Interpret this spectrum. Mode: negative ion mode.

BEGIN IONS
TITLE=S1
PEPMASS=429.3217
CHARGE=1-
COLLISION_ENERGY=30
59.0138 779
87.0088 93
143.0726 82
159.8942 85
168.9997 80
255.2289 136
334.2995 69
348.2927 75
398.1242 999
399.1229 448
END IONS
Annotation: Composition C24H45O6-; not identified further. A better scan would help confirm this. Much of the strong signal is not assigned to this ion. It comes off at 4.9 min.

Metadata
Organism: Caenorhabditis elegans
Acquired on: Thermo Orbitrap ID-X Tribrid
Run details: material: whole worms (day 1 adults); medium: NGM plates with OP50, 51 mM NaCl; genotype: wild type; time: day 1 adult; method: negative mode lipidomics, C18; chromatography: Reversed phase; Thermo Accucore Vanquish C18+ UHPLC (100 x 2.1mm, 1.5um)
Title: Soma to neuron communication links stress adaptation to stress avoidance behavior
